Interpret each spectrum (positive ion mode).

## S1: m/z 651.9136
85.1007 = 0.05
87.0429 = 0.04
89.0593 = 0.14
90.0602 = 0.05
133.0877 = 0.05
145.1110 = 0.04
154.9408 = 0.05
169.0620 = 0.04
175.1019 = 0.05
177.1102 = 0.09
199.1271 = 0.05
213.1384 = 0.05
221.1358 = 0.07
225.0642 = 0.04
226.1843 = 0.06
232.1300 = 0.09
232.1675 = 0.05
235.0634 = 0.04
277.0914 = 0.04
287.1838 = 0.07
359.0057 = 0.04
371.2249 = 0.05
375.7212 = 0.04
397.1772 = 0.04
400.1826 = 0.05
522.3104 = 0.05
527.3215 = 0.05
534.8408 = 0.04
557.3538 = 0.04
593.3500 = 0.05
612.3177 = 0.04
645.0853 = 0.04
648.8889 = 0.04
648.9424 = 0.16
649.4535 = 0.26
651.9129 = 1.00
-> By mass alone: 89.0593 C4H9O2+, 85.1007 C6H13+. Often a marker: 89.0593 (polyethylene glycol unit); isomers are possible. RT = 373 s

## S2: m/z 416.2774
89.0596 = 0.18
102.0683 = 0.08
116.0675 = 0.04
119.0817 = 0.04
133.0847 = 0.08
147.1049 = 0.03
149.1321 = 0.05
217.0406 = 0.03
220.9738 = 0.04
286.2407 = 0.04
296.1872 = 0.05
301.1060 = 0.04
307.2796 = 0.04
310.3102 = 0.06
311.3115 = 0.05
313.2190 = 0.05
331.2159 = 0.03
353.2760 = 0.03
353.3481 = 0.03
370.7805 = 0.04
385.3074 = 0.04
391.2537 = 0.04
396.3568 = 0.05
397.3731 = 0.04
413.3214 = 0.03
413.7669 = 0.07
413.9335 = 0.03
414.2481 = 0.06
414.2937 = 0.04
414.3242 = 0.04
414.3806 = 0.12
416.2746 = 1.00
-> By mass alone: 149.1321 C11H17+, 119.0817 C4H11N2O2+, 89.0596 C4H9O2+. Often a marker: 89.0596 (polyethylene glycol unit); isomers are possible. RT = 420 s

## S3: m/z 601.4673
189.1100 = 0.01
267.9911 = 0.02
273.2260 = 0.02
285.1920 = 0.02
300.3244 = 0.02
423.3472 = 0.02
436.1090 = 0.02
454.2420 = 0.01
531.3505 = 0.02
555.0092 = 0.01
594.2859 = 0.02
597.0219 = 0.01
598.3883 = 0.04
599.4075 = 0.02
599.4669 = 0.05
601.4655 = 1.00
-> Best ion formula, uncertain: C32H66NaO8+. Another ion of the same compound would help confirm this. RT = 497 s

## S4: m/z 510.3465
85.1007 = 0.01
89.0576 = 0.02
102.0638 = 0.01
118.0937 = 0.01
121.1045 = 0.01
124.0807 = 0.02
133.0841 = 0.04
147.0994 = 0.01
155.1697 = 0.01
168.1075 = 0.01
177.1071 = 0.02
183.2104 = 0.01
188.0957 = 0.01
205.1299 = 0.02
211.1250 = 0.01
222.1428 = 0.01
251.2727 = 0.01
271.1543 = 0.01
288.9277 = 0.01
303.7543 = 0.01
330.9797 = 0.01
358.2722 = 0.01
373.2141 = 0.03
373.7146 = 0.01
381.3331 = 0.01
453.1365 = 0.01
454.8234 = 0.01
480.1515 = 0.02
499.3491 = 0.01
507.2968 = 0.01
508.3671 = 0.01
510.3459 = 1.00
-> Best ion formula, uncertain: C25H54NO5P2+. This scan alone may not settle the call. RT = 486 s

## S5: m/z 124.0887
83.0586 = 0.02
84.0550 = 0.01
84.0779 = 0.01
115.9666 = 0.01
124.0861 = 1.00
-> Best ion formula, uncertain: C6H10N3+. RT = 565 s

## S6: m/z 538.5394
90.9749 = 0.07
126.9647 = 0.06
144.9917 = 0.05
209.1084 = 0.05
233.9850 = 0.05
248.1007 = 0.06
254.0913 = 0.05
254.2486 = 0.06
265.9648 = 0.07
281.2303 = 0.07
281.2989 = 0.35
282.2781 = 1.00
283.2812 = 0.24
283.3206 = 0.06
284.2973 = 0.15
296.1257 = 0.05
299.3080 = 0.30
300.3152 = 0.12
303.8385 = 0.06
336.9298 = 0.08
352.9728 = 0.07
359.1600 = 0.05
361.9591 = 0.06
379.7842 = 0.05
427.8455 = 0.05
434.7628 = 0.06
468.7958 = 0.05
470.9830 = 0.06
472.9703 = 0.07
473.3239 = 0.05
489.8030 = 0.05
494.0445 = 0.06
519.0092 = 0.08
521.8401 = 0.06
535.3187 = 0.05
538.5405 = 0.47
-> Best ion formula, uncertain: C34H69N2O2+. What was isolated is the M+1 isotope of that ion. RT = 622 s

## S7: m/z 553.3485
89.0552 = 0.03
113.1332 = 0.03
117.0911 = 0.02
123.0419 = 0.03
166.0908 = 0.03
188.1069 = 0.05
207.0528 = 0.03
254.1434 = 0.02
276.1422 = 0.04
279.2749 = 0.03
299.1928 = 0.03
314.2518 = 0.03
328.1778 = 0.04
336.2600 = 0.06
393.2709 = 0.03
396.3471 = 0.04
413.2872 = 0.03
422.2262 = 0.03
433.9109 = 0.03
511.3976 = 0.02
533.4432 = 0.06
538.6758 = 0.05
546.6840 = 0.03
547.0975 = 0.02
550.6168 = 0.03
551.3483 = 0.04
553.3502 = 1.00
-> Best ion formula, uncertain: C32H50NaO6+. This scan alone may not settle the call. RT = 472 s

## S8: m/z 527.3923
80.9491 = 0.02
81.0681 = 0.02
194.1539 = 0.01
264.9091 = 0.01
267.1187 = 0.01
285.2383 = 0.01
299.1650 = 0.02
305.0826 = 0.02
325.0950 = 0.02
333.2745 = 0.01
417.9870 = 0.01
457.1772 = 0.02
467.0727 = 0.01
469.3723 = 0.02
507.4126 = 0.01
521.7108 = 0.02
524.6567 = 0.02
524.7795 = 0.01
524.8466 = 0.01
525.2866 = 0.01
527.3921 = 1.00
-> Best ion formula, uncertain: C28H56NaO7+. Another ion of the same compound would help confirm this. RT = 481 s

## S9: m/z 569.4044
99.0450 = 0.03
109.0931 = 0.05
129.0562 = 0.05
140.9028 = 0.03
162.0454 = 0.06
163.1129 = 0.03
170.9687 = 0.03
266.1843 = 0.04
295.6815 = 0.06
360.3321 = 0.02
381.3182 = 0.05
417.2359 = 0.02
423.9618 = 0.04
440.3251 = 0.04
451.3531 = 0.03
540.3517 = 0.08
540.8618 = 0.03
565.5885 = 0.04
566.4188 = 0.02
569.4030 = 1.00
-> Best ion formula, uncertain: C30H58NaO8+. This scan alone may not settle the call. RT = 453 s

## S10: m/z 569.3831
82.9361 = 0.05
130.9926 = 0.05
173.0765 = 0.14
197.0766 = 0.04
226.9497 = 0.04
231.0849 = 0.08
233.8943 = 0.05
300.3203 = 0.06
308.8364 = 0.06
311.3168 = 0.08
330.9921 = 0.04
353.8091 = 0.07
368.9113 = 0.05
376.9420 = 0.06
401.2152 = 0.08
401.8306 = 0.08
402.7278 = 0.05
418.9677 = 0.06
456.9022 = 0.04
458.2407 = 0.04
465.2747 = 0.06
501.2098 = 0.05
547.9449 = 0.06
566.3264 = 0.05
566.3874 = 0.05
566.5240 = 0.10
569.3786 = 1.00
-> Best ion formula, uncertain: C33H54NaO6+. Another ion of the same compound would help confirm this. RT = 576 s

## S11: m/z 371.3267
83.0497 = 0.07 = C5H7O+
85.0997 = 0.05
107.0838 = 0.05
115.0860 = 1.00 = C5H11N2O+
116.0678 = 0.25
133.0964 = 0.39 = C5H13N2O2+
192.1781 = 0.05
224.1229 = 0.07
226.1761 = 0.05
263.0740 = 0.08
269.1101 = 0.05
274.1634 = 0.09
282.2313 = 0.09
282.2795 = 0.90 = C18H36NO+ loss of C3H7NO2
283.2676 = 0.12
310.3142 = 0.10
318.9979 = 0.07
326.3133 = 0.08
328.7295 = 0.12
328.8764 = 0.07
331.3004 = 0.05
333.1534 = 0.08
338.7303 = 0.07
343.3324 = 0.33 = C20H43N2O2+ loss of CO
344.3371 = 0.11
345.3283 = 0.05
351.4194 = 0.05
352.9445 = 0.05
353.0274 = 0.05
353.3166 = 0.08 = C21H41N2O2+ loss of H2O
354.3193 = 0.19
359.2474 = 0.06
369.2662 = 0.10
369.3172 = 0.06
371.3276 = 0.66 = precursor
-> Best ion formula, uncertain: C21H43N2O3+. This scan alone may not settle the call. (p = 0.81). RT = 377 s

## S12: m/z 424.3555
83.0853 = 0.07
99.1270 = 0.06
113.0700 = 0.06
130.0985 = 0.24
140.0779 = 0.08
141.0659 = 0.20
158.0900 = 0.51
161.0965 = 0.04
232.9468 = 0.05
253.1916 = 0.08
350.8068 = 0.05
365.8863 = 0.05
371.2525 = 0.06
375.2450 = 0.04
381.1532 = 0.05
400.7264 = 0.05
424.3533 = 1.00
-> Best ion formula, uncertain: C24H46N3O3+. This scan alone may not settle the call. RT = 435 s

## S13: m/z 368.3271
113.0698 = 0.73 = C5H9N2O+
114.0735 = 0.04
130.0967 = 0.72 = C5H12N3O+
131.0998 = 0.07
282.2805 = 0.05
368.3273 = 1.00 = precursor
-> Best ion formula, uncertain: C21H42N3O2+. Another ion of the same compound would help confirm this. (p = 0.84). RT = 389 s

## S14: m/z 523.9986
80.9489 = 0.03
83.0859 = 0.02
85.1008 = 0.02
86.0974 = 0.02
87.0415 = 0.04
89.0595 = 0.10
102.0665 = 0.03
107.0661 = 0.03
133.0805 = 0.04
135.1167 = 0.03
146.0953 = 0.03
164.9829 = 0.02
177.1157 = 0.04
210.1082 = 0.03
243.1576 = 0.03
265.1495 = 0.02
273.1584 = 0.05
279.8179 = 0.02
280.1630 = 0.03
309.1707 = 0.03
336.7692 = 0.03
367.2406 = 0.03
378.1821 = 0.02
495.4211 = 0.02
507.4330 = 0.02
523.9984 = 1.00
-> By mass alone: 135.1167 C10H15+, 89.0595 C4H9O2+, 85.1008 C6H13+, 83.0859 C6H11+. Often a marker: 89.0595 (polyethylene glycol unit); isomers are possible. RT = 473 s

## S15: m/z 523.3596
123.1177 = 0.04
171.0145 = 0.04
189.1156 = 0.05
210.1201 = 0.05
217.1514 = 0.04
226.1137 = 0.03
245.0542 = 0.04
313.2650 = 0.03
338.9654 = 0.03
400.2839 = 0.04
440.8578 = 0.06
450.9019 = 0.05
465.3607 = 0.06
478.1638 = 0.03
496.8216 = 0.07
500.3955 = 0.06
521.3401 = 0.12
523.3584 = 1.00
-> Best ion formula, uncertain: C28H52NaO7+. This scan alone may not settle the call. RT = 456 s

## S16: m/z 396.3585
113.0702 = 0.65 = C5H9N2O+
114.0728 = 0.08
130.0970 = 0.69 = C5H12N3O+
131.1019 = 0.04
310.3132 = 0.10
396.3588 = 1.00 = precursor
-> Best ion formula, uncertain: C23H46N3O2+. This scan alone may not settle the call. (p = 0.79). RT = 429 s
